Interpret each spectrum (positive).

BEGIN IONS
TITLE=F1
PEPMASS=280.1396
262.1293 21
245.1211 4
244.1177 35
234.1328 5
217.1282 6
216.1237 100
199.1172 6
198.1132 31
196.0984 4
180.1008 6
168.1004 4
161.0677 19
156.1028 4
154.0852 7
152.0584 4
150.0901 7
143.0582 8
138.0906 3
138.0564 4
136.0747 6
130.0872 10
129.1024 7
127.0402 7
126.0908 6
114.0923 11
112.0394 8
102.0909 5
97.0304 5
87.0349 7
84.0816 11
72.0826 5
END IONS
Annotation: C11H22NO7+; most likely C11H21NO7 as [M+H]+. No structure assigned. It comes off at 0.3 min.

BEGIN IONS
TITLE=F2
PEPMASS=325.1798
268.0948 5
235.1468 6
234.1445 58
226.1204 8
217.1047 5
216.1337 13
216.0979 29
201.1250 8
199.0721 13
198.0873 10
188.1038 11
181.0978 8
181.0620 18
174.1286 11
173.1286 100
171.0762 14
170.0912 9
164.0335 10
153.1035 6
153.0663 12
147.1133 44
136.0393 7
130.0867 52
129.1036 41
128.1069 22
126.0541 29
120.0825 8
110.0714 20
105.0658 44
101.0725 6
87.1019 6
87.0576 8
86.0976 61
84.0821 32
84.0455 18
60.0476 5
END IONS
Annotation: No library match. No formula scored well. Low-mass fragments fit 128.1069 C7H14NO+, 105.0658 C3H9N2O2+. It comes off at 0.3 min.

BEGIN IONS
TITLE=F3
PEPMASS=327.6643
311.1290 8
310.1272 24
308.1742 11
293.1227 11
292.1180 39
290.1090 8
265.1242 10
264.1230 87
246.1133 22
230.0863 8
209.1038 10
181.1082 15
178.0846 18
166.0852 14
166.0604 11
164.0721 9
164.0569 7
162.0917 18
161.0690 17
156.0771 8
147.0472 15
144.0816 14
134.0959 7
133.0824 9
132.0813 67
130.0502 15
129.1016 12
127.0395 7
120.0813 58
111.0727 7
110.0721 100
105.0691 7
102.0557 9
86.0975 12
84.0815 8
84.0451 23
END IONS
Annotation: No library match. No formula scored well. Low-mass fragments fit 105.0691 C8H9+. It comes off at 0.5 min.

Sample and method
Organism: Mus musculus
MS platform: impact
Method: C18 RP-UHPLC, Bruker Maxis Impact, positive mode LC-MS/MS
